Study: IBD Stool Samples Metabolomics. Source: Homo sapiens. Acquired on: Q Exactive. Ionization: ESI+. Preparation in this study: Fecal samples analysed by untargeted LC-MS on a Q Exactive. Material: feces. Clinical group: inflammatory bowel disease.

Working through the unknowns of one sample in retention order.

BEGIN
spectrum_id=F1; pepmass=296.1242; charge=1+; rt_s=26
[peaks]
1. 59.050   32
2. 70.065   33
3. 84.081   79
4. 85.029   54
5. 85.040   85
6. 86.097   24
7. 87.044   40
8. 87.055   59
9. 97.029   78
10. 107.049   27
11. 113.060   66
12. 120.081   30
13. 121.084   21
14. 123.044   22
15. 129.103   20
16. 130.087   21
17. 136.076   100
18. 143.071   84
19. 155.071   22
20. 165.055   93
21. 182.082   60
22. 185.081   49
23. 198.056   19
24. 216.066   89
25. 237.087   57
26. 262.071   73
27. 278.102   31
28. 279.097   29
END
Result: Likely Asparaginyl-Tyrosine, NC(=O)CC(N)C(=O)NC(Cc1ccc(O)cc1)C(=O)O or a close isomer (C13H17N3O5, [M+H]+). Class: Carboxylic acids and derivatives.
Ranked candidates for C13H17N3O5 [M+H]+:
- Asparaginyl-Tyrosine, NC(=O)CC(N)C(=O)NC(Cc1ccc(O)cc1)C(=O)O 70%
- other 30%
Peak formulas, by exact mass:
- 59.050 = C3H7O+
- 70.065 = C4H8N+
- 84.081 = C5H10N+
- 85.029 = C4H5O2+
- 85.040 = C3H5N2O+
- 86.097 = C5H12N+
- 87.044 = C4H7O2+
- 87.055 = C3H7N2O+
- 97.029 = C5H5O2+ (C8H13N3O3 lost)
- 107.049 = C7H7O+ (C6H11N3O4 lost)
- 113.060 = C6H9O2+ (C7H9N3O3 lost)
- 120.081 = C8H10N+ (C5H8N2O5 lost)
- 123.044 = C7H7O2+ (C6H11N3O3 lost)
- 129.103 = C6H13N2O+ (C7H5NO4 lost)
- 130.087 = C6H12NO2+ (C7H6N2O3 lost)
- 136.076 = C8H10NO+ (C5H8N2O4 lost)
- 143.071 = C7H11O3+ (C6H7N3O2 lost)
- 155.071 = C8H11O3+ (C5H7N3O2 lost)
- 165.055 = C9H9O3+ (C4H9N3O2 lost)
- 182.082 = C9H12NO3+ (C4H6N2O2 lost)
- 185.081 = C9H13O4+ (C4H5N3O lost)
- 198.056 = C12H8NO2+ (CH10N2O3 lost)
- 216.066 = C12H10NO3+ (CH8N2O2 lost)
- 237.087 = C11H13N2O4+ (C2H5NO lost)
- 279.097 = C13H15N2O5+ (NH3 lost)

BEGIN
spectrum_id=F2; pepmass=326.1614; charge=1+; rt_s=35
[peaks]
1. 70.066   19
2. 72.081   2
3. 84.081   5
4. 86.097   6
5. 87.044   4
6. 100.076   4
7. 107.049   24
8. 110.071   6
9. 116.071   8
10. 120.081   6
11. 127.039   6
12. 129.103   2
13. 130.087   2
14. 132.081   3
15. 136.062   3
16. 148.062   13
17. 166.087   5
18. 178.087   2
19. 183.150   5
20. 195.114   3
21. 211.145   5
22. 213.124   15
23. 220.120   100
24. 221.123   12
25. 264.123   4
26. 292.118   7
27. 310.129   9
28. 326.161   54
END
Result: Ion formula probably C17H20N5O2+.
Ranked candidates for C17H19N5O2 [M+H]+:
- 4-[[[9-(oxan-2-yl)purin-6-yl]amino]methyl]phenol, Oc1ccc(CNc2ncnc3c2ncn3C2CCCCO2)cc1 24%
- 2-[[[9-(oxan-2-yl)purin-6-yl]amino]methyl]phenol, Oc1ccccc1CNc1ncnc2c1ncn2C1CCCCO1 3%
- other 73%
Peak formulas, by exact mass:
- 70.066 = C4H8N+
- 84.081 = C5H10N+
- 86.097 = C5H12N+
- 107.049 = C7H7O+
- 110.071 = C5H8N3+
- 116.071 = C5H10NO2+
- 120.081 = C8H10N+
- 148.062 = C6H6N5+ (C11H14O2 lost)
- 166.087 = C9H12NO2+ (C8H8N4 lost)
- 220.120 = C10H14N5O+ (C7H6O lost)
- 326.161 = C17H20N5O2+ (precursor)

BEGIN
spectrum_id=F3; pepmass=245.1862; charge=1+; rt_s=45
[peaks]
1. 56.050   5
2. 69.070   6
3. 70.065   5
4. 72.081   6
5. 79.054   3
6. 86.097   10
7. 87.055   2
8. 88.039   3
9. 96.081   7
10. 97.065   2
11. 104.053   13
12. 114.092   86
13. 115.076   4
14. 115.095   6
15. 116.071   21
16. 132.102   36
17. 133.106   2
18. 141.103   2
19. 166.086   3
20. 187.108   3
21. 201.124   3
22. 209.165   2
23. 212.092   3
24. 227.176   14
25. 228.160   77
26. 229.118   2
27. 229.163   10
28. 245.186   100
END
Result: Likely N-(6-aminohexanoyl)-6-aminohexanoic acid, NCCCCCC(=O)NCCCCCC(=O)O (C12H24N2O3, [M+H]+). Class: Fatty Acyls.
Ranked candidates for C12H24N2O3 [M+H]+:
- N-(6-aminohexanoyl)-6-aminohexanoic acid, NCCCCCC(=O)NCCCCCC(=O)O 71%
- other 29%
Peak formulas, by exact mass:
- 56.050 = C3H6N+ (C9H19NO3 lost)
- 69.070 = C5H9+ (C7H16N2O3 lost)
- 70.065 = C4H8N+ (C8H17NO3 lost)
- 72.081 = C4H10N+ (*CCCCN)
- 86.097 = C5H12N+ (*CCCCCN)
- 96.081 = C6H10N+ (C6H15NO3 lost)
- 114.092 = C6H12NO+ (*C(=O)CCCCCN)
- 115.076 = C6H11O2+ (*CCCCCC(=O)O)
- 116.071 = C5H10NO2+ (C7H15NO lost)
- 132.102 = C6H14NO2+ (*NCCCCCC(=O)O)
- 227.176 = C12H23N2O2+ (H2O lost)
- 228.160 = C12H22NO3+ (NH3 lost)
- 245.186 = C12H25N2O3+ (precursor)

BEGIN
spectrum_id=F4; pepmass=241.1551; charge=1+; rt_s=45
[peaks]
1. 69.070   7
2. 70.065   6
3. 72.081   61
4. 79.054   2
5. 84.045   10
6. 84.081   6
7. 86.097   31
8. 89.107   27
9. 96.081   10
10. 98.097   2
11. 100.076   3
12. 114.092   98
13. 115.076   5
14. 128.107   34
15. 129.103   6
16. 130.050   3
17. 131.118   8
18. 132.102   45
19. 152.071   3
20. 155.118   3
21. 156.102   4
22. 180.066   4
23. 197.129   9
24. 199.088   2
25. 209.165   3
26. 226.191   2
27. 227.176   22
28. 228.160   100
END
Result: Ion formula probably C12H21N2O3+. A better scan would help confirm this.
Peak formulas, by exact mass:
- 69.070 = C5H9+ (C7H12N2O3 lost)
- 70.065 = C4H8N+ (C8H13NO3 lost)
- 72.081 = C4H10N+ (C8H11NO3 lost)
- 84.045 = C4H6NO+ (C8H15NO2 lost)
- 84.081 = C5H10N+ (C7H11NO3 lost)
- 86.097 = C5H12N+ (C7H9NO3 lost)
- 89.107 = C4H13N2+ (C8H8O3 lost)
- 96.081 = C6H10N+ (C6H11NO3 lost)
- 114.092 = C6H12NO+ (C6H9NO2 lost)
- 115.076 = C6H11O2+ (C6H10N2O lost)
- 128.107 = C7H14NO+ (C5H7NO2 lost)
- 129.103 = C6H13N2O+ (C6H8O2 lost)
- 131.118 = C6H15N2O+ (C6H6O2 lost)
- 132.102 = C6H14NO2+ (C6H7NO lost)
- 156.102 = C8H14NO2+ (C4H7NO lost)
- 197.129 = C10H17N2O2+ (C2H4O lost)

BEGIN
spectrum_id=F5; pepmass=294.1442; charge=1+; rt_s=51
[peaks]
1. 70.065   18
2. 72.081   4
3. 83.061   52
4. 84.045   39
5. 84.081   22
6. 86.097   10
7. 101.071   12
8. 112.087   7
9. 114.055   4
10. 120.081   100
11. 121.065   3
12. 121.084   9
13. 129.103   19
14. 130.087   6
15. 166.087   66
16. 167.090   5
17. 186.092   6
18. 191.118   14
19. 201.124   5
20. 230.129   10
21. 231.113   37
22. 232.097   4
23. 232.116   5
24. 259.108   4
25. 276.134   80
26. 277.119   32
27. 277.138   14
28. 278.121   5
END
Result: Tentatively Gln-Phe, NC(=O)CCC(N)C(=O)NC(Cc1ccccc1)C(=O)O or a related isomer (C14H19N3O4, [M+H]+). Class: Carboxylic acids and derivatives.
Ranked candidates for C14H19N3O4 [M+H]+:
- Gln-Phe, NC(=O)CCC(N)C(=O)NC(Cc1ccccc1)C(=O)O 67%
- other 33%
Peak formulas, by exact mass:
- 70.065 = C4H8N+
- 83.061 = C4H7N2+
- 84.045 = C4H6NO+
- 84.081 = C5H10N+
- 86.097 = C5H12N+
- 101.071 = C4H9N2O+ (C10H11NO3 lost)
- 112.087 = C5H10N3+ (C9H10O4 lost)
- 114.055 = C5H8NO2+ (C9H12N2O2 lost)
- 120.081 = C8H10N+ (C6H10N2O4 lost)
- 129.103 = C6H13N2O+ (C8H7NO3 lost)
- 130.087 = C6H12NO2+ (C8H8N2O2 lost)
- 166.087 = C9H12NO2+ (C5H8N2O2 lost)
- 186.092 = C12H12NO+ (C2H8N2O3 lost)
- 191.118 = C11H15N2O+ (C3H5NO3 lost)
- 201.124 = C9H17N2O3+ (C5H3NO lost)
- 230.129 = C13H16N3O+ (CH2O2 + H2O lost)
- 231.113 = C13H15N2O2+ (CH5NO2 lost)
- 259.108 = C14H15N2O3+ (H2O + NH3 lost)
- 276.134 = C14H18N3O3+ (H2O lost)
- 277.119 = C14H17N2O4+ (NH3 lost)

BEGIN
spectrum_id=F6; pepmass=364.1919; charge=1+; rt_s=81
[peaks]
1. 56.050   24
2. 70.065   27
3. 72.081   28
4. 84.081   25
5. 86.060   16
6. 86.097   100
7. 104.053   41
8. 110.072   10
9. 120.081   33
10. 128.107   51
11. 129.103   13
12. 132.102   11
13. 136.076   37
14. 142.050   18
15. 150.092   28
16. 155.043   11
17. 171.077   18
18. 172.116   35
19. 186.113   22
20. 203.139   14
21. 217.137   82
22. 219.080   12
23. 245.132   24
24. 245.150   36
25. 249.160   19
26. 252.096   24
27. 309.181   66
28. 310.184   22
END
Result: Small ions: 171.077 C7H11N2O3+, 150.092 C9H12NO+, 142.050 C6H8NO3+, 136.076 C8H10NO+, 132.102 C6H14NO2+, 129.103 C6H13N2O+, 128.107 C7H14NO+, 120.081 C8H10N+, 110.072 C5H8N3+, 86.097 C5H12N+, 86.060 C4H8NO+, 84.081 C5H10N+, 72.081 C4H10N+, 70.065 C4H8N+, 56.050 C3H6N+. Possible markers: 136.076 (tyrosine immonium), 120.081 (phenylalanine immonium), 86.097 (leucine or isoleucine immonium). Formula: undetermined. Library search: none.

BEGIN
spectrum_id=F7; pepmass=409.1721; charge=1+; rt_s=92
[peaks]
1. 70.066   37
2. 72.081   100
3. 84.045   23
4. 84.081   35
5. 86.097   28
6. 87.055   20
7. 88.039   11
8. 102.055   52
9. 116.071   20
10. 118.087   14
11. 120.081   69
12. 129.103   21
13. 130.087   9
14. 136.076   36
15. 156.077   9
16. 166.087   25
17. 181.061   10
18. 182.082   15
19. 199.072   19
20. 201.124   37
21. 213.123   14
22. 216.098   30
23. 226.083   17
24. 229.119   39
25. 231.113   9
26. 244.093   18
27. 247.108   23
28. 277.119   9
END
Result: Tentatively Glu-Asn-Phe, NC(=O)CC(NC(=O)C(N)CCC(=O)O)C(=O)NC(Cc1ccccc1)C(=O)O or a related isomer (C18H24N4O7, [M+H]+). A better scan would help confirm this.
Ranked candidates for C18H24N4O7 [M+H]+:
- Asn-Glu-Phe, NC(=O)CC(N)C(=O)NC(CCC(=O)O)C(=O)NC(Cc1ccccc1)C(=O)O 25%
- Glu-Asn-Phe, NC(=O)CC(NC(=O)C(N)CCC(=O)O)C(=O)NC(Cc1ccccc1)C(=O)O 6%
- other 69%
Peak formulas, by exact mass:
- 70.066 = C4H8N+
- 72.081 = C4H10N+
- 84.045 = C4H6NO+
- 84.081 = C5H10N+
- 86.097 = C5H12N+
- 87.055 = C3H7N2O+
- 88.039 = C3H6NO2+
- 102.055 = C4H8NO2+
- 116.071 = C5H10NO2+
- 118.087 = C5H12NO2+
- 120.081 = C8H10N+
- 129.103 = C6H13N2O+
- 130.087 = C6H12NO2+
- 136.076 = C8H10NO+
- 156.077 = C6H10N3O2+
- 166.087 = C9H12NO2+
- 181.061 = C8H9N2O3+
- 182.082 = C9H12NO3+
- 199.072 = C8H11N2O4+
- 201.124 = C9H17N2O3+
- 213.123 = C10H17N2O3+ (C8H8N2O4 lost)
- 216.098 = C8H14N3O4+ (C10H11NO3 lost)
- 226.083 = C9H12N3O4+ (C9H13NO3 lost)
- 229.119 = C10H17N2O4+ (C8H8N2O3 lost)
- 231.113 = C13H15N2O2+ (C5H10N2O5 lost)
- 244.093 = C9H14N3O5+ (C9H11NO2 lost)
- 247.108 = C13H15N2O3+ (C5H10N2O4 lost)
- 277.119 = C14H17N2O4+ (C4H8N2O3 lost)

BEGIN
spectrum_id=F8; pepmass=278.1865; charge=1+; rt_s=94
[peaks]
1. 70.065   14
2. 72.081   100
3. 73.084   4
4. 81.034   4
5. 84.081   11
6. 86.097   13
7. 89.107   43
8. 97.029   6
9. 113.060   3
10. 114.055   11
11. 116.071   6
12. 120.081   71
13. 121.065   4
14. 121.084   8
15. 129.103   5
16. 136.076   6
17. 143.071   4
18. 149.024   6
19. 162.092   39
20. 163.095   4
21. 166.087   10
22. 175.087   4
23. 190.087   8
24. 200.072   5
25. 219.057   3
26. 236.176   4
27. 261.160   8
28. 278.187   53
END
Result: Likely 2-acetamido-N-(4-aminobutyl)-3-phenylpropanamide, CC(=O)NC(Cc1ccccc1)C(=O)NCCCCN (C15H23N3O2, [M+H]+). Class: Carboxylic acids and derivatives.
Ranked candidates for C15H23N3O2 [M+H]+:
- 2-acetamido-N-(4-aminobutyl)-3-phenylpropanamide, CC(=O)NC(Cc1ccccc1)C(=O)NCCCCN 72%
- other 28%
Peak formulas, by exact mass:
- 70.065 = C4H8N+
- 72.081 = C4H10N+ (*CCCCN)
- 84.081 = C5H10N+ (C10H14N2O2 lost)
- 86.097 = C5H12N+ (C10H12N2O2 lost)
- 89.107 = C4H13N2+ (*NCCCCN)
- 97.029 = C5H5O2+ (C10H19N3 lost)
- 114.055 = C5H8NO2+ (C10H16N2 lost)
- 116.071 = C5H10NO2+ (C10H14N2 lost)
- 120.081 = C8H10N+ phenylalanine immonium
- 129.103 = C6H13N2O+ (C9H11NO lost)
- 136.076 = C8H10NO+ (C7H14N2O lost)
- 162.092 = C10H12NO+ (*C(Cc1ccccc1)NC(C)=O)
- 166.087 = C9H12NO2+ (C6H12N2 lost)
- 175.087 = C10H11N2O+ (C5H13NO lost)
- 190.087 = C11H12NO2+ (*C(=O)C(Cc1ccccc1)NC(C)=O)
- 261.160 = C15H21N2O2+ (NH3 lost)
- 278.187 = C15H24N3O2+ (precursor)

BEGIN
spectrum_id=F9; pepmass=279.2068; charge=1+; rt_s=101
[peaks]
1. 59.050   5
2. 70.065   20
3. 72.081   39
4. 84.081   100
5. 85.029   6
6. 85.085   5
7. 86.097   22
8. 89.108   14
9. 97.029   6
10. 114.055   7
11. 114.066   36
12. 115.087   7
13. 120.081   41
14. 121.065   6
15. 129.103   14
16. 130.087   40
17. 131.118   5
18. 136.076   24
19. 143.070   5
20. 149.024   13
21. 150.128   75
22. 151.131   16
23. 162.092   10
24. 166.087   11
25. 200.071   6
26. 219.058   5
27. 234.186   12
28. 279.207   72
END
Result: Ion formula probably C16H27N2O2+.
Peak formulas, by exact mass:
- 59.050 = C3H7O+
- 70.065 = C4H8N+
- 72.081 = C4H10N+
- 84.081 = C5H10N+ (C11H17NO2 lost)
- 85.029 = C4H5O2+ (C12H22N2 lost)
- 86.097 = C5H12N+ (C11H15NO2 lost)
- 89.108 = C4H13N2+ (C12H14O2 lost)
- 97.029 = C5H5O2+ (C11H22N2 lost)
- 114.055 = C5H8NO2+ (C11H19N lost)
- 115.087 = C5H11N2O+ (C11H16O lost)
- 120.081 = C8H10N+ (C8H17NO2 lost)
- 121.065 = C8H9O+ (C8H18N2O lost)
- 129.103 = C6H13N2O+ (C10H14O lost)
- 130.087 = C6H12NO2+ (C10H15N lost)
- 131.118 = C6H15N2O+ (C10H12O lost)
- 136.076 = C8H10NO+ (C8H17NO lost)
- 150.128 = C10H16N+ (C6H11NO2 lost)
- 162.092 = C10H12NO+ (C6H15NO lost)
- 166.087 = C9H12NO2+ (C7H15N lost)
- 234.186 = C15H24NO+ (CH3NO lost)
- 279.207 = C16H27N2O2+ (precursor)

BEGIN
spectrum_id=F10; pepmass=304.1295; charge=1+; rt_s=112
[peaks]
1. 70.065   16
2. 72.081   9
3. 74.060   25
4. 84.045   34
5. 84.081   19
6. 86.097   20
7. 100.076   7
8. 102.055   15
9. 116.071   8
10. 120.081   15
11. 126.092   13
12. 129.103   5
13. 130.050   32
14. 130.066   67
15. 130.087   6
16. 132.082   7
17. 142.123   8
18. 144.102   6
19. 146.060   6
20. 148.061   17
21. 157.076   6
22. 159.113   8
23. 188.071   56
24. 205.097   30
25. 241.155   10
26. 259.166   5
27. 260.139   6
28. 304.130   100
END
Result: Ion formula probably C15H18N3O4+.
Ranked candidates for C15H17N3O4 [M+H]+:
- indol-3-ylacetylglutamine, NC(=O)CCC(NC(=O)Cc1c[nH]c2ccccc12)C(=O)O 39%
- other 61%
Peak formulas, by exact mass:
- 70.065 = C4H8N+
- 72.081 = C4H10N+
- 74.060 = C3H8NO+
- 84.045 = C4H6NO+
- 84.081 = C5H10N+
- 86.097 = C5H12N+
- 100.076 = C5H10NO+
- 102.055 = C4H8NO2+
- 116.071 = C5H10NO2+ (C10H8N2O2 lost)
- 120.081 = C8H10N+ (C7H8N2O4 lost)
- 126.092 = C7H12NO+ (C8H6N2O3 lost)
- 129.103 = C6H13N2O+ (C9H5NO3 lost)
- 130.050 = C5H8NO3+ (C10H10N2O lost)
- 130.066 = C9H8N+ (C6H10N2O4 lost)
- 130.087 = C6H12NO2+ (C9H6N2O2 lost)
- 132.082 = C9H10N+ (C6H8N2O4 lost)
- 144.102 = C7H14NO2+ (C8H4N2O2 lost)
- 146.060 = C9H8NO+ (C6H10N2O3 lost)
- 148.061 = C5H10NO4+ (C10H8N2 lost)
- 157.076 = C10H9N2+ (C5H9NO4 lost)
- 188.071 = C11H10NO2+ (C4H8N2O2 lost)
- 205.097 = C11H13N2O2+ (C4H5NO2 lost)
- 260.139 = C14H18N3O2+ (CO2 lost)
- 304.130 = C15H18N3O4+ (precursor)

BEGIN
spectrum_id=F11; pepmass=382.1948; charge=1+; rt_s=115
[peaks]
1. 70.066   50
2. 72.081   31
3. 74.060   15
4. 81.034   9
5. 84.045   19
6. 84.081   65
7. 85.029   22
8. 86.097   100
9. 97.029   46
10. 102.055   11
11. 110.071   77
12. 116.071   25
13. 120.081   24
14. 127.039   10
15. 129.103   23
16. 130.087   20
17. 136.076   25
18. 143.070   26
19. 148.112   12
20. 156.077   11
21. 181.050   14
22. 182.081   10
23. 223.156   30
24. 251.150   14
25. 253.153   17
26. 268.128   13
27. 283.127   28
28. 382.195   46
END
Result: Ion C16H29N3NaO6+, likely [M+Na]+ of C16H29N3O6; structure open. This ion alone may not settle the call.
Peak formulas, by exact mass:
- 70.066 = C4H8N+
- 72.081 = C4H10N+
- 74.060 = C3H8NO+
- 81.034 = C5H5O+
- 84.045 = C4H6NO+
- 84.081 = C5H10N+
- 85.029 = C4H5O2+
- 86.097 = C5H12N+
- 97.029 = C5H5O2+
- 102.055 = C4H8NO2+
- 110.071 = C5H8N3+
- 116.071 = C5H10NO2+
- 120.081 = C8H10N+
- 127.039 = C6H7O3+
- 129.103 = C6H13N2O+
- 130.087 = C6H12NO2+
- 136.076 = C8H10NO+
- 143.070 = C7H11O3+
- 148.112 = C10H14N+
- 156.077 = C6H10N3O2+
- 181.050 = C9H9O4+
- 182.081 = C9H12NO3+
- 253.153 = C11H22N2NaO3+ (C5H7NO3 lost)
- 268.128 = C10H19N3NaO4+ (C6H10O2 lost)
- 283.127 = C11H20N2NaO5+ (C5H9NO lost)
- 382.195 = C16H29N3NaO6+ (precursor)

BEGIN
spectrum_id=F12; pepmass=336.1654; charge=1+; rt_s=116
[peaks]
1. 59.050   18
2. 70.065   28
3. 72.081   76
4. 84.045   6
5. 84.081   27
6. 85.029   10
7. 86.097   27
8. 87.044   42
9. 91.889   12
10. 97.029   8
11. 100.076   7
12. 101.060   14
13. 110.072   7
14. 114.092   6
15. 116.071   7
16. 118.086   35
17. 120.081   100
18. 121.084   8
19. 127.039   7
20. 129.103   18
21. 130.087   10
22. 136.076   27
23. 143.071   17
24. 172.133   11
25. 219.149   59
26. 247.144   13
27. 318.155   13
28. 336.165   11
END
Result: Neutral losses: H2O to 318.155. Small ions: 172.133 C9H18NO2+, 143.071 C7H11O3+, 136.076 C8H10NO+, 130.087 C6H12NO2+, 129.103 C6H13N2O+, 127.039 C6H7O3+, 120.081 C8H10N+, 118.086 C5H12NO2+, 116.071 C5H10NO2+, 114.092 C6H12NO+, 110.072 C5H8N3+, 101.060 C5H9O2+, 100.076 C5H10NO+, 97.029 C5H5O2+, 87.044 C4H7O2+, 86.097 C5H12N+, 85.029 C4H5O2+, 84.081 C5H10N+, 84.045 C4H6NO+, 72.081 C4H10N+, 70.065 C4H8N+, 59.050 C3H7O+. Possible markers: 136.076 (tyrosine immonium), 120.081 (phenylalanine immonium), 86.097 (leucine or isoleucine immonium). Formula: undetermined. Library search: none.

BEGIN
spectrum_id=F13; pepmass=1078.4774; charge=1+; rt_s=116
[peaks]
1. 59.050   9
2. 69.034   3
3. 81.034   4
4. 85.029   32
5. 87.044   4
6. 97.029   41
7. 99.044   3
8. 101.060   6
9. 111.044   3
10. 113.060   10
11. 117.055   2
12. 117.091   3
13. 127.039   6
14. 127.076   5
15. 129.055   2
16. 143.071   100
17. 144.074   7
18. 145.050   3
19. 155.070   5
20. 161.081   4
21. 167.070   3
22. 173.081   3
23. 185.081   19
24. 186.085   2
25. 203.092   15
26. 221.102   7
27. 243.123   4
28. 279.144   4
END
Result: Small ions: 143.071 C7H11O3+, 127.039 C6H7O3+, 113.060 C6H9O2+, 101.060 C5H9O2+, 97.029 C5H5O2+, 85.029 C4H5O2+, 59.050 C3H7O+. Formula: undetermined. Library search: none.

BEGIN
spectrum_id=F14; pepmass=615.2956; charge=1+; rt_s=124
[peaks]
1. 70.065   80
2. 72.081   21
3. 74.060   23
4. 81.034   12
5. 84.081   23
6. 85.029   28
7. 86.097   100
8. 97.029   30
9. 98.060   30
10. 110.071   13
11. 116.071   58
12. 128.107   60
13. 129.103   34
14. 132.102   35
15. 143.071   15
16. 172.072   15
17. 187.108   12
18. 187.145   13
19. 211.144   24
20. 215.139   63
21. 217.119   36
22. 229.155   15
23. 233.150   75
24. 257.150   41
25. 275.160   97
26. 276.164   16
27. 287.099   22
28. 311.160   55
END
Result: Small ions: 172.072 C6H10N3O3+, 143.071 C7H11O3+, 132.102 C6H14NO2+, 129.103 C6H13N2O+, 128.107 C7H14NO+, 116.071 C5H10NO2+, 110.071 C5H8N3+, 98.060 C5H8NO+, 97.029 C5H5O2+, 86.097 C5H12N+, 85.029 C4H5O2+, 84.081 C5H10N+, 81.034 C5H5O+, 74.060 C3H8NO+, 72.081 C4H10N+, 70.065 C4H8N+. Possible markers: 86.097 (leucine or isoleucine immonium), 84.081 (lysine or pipecolate immonium), 70.065 (proline immonium). Candidate ion formulas, none certain: C21H43N8O13+ (score 0.21, explains 100%). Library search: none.

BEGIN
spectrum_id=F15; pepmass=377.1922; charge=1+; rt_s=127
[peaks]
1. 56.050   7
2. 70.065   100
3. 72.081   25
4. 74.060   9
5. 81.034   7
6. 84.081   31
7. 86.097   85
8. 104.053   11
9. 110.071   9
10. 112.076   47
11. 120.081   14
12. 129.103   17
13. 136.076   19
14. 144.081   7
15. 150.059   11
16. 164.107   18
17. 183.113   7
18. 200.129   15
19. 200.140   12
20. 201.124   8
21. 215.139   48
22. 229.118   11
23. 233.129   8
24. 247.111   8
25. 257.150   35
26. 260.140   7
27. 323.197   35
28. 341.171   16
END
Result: Neutral losses: 2 H2O to 341.171, C6H10O5 to 215.139. Small ions: 164.107 C10H14NO+, 144.081 C10H10N+, 136.076 C8H10NO+, 129.103 C6H13N2O+, 120.081 C8H10N+, 112.076 C6H10NO+, 110.071 C5H8N3+, 86.097 C5H12N+, 84.081 C5H10N+, 81.034 C5H5O+, 74.060 C3H8NO+, 72.081 C4H10N+, 70.065 C4H8N+, 56.050 C3H6N+. Possible markers: 136.076 (tyrosine immonium), 86.097 (leucine or isoleucine immonium), 84.081 (lysine or pipecolate immonium). Candidate ion formulas, none certain: C16H29N2O8+ (score 0.46, explains 81%). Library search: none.

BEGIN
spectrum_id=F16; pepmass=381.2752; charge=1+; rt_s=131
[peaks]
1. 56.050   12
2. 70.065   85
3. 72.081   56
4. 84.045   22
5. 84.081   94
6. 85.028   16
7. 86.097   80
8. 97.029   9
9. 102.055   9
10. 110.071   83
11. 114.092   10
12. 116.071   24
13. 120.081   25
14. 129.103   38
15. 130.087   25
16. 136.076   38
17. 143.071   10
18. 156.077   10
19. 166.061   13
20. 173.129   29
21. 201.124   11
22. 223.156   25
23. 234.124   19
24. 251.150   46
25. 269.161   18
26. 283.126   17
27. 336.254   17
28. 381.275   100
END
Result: Neutral losses: CH3NO to 336.254. Small ions: 173.129 C8H17N2O2+, 156.077 C6H10N3O2+, 143.071 C7H11O3+, 136.076 C8H10NO+, 130.087 C6H12NO2+, 129.103 C6H13N2O+, 120.081 C8H10N+, 116.071 C5H10NO2+, 114.092 C6H12NO+, 110.071 C5H8N3+, 102.055 C4H8NO2+, 97.029 C5H5O2+, 86.097 C5H12N+, 85.028 C4H5O2+, 84.081 C5H10N+, 84.045 C4H6NO+, 72.081 C4H10N+, 70.065 C4H8N+, 56.050 C3H6N+. Possible markers: 136.076 (tyrosine immonium), 120.081 (phenylalanine immonium), 110.071 (histidine immonium). Formula: undetermined. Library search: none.

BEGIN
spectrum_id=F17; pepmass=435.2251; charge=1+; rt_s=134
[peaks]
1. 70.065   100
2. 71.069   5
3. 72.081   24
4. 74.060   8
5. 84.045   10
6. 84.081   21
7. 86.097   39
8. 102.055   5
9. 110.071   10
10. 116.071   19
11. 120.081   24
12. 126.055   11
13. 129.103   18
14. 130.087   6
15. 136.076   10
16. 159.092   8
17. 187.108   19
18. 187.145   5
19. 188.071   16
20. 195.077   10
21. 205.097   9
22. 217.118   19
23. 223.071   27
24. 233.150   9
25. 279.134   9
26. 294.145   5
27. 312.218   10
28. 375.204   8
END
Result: Small ions: 159.092 C10H11N2+, 136.076 C8H10NO+, 130.087 C6H12NO2+, 129.103 C6H13N2O+, 126.055 C6H8NO2+, 120.081 C8H10N+, 116.071 C5H10NO2+, 110.071 C5H8N3+, 102.055 C4H8NO2+, 86.097 C5H12N+, 84.081 C5H10N+, 84.045 C4H6NO+, 74.060 C3H8NO+, 72.081 C4H10N+, 70.065 C4H8N+. Possible markers: 120.081 (phenylalanine immonium), 86.097 (leucine or isoleucine immonium), 84.081 (lysine or pipecolate immonium). Candidate ion formulas, none certain: C21H31N4O6+ (score 0.18, explains 100%). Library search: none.

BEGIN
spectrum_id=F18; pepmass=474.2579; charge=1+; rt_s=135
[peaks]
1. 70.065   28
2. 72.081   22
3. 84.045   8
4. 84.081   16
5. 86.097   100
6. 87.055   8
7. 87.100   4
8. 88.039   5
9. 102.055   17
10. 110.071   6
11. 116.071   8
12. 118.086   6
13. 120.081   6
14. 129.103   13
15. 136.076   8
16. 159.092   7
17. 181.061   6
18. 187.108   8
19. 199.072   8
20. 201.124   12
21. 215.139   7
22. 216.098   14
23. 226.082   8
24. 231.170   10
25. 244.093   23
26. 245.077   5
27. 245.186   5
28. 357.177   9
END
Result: Ion formula probably C20H36N5O8+.
Peak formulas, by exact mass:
- 70.065 = C4H8N+
- 72.081 = C4H10N+
- 84.045 = C4H6NO+
- 84.081 = C5H10N+
- 86.097 = C5H12N+
- 87.055 = C3H7N2O+
- 88.039 = C3H6NO2+
- 102.055 = C4H8NO2+
- 110.071 = C5H8N3+
- 116.071 = C5H10NO2+
- 118.086 = C5H12NO2+
- 120.081 = C8H10N+
- 129.103 = C6H13N2O+
- 136.076 = C8H10NO+
- 159.092 = C10H11N2+
- 181.061 = C8H9N2O3+
- 187.108 = C8H15N2O3+
- 199.072 = C8H11N2O4+
- 201.124 = C9H17N2O3+
- 215.139 = C10H19N2O3+
- 216.098 = C8H14N3O4+
- 226.082 = C9H12N3O4+
- 231.170 = C11H23N2O3+
- 244.093 = C9H14N3O5+
- 245.077 = C9H13N2O6+
- 245.186 = C12H25N2O3+
- 357.177 = C15H25N4O6+ (C5H11NO2 lost)

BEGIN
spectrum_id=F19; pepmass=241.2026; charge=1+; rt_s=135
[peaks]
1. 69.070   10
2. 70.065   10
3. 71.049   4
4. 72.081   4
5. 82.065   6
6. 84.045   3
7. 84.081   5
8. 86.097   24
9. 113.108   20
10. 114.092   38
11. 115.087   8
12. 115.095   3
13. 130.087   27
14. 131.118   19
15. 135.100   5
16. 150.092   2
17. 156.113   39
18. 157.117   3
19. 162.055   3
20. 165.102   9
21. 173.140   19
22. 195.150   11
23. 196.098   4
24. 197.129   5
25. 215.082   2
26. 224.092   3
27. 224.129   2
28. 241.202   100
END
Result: [M+H]+ of C12H24N4O; best candidate, uncertain: CC(=O)NCCCCNC(N)=NCC=C(C)C. Class: Carboxylic acids and derivatives.
Ranked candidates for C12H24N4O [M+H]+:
- CC(=O)NCCCCNC(N)=NCC=C(C)C 52%
- CC(=O)NCCCCN(CC=C(C)C)C(=N)N 13%
- CC(=O)NCCCCN(C=NN)CC=C(C)C 3%
- other 32%
Peak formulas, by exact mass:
- 69.070 = C5H9+ (C7H16N4O lost)
- 70.065 = C4H8N+ (C8H17N3O lost)
- 71.049 = C4H7O+ (C8H18N4 lost)
- 72.081 = C4H10N+ (C8H15N3O lost)
- 82.065 = C5H8N+ (C7H17N3O lost)
- 84.045 = C4H6NO+ (C8H19N3 lost)
- 84.081 = C5H10N+ (C7H15N3O lost)
- 86.097 = C5H12N+ (C7H13N3O lost)
- 113.108 = C6H13N2+ (C6H12N2O lost)
- 114.092 = C6H12NO+ (C6H13N3 lost)
- 115.087 = C5H11N2O+ (C7H14N2 lost)
- 131.118 = C6H15N2O+ (C6H10N2 lost)
- 156.113 = C7H14N3O+ (C5H11N lost)
- 173.140 = C7H17N4O+ (C5H8 lost)
- 195.150 = C11H19N2O+ (CH6N2 lost)
- 241.202 = C12H25N4O+ (precursor)
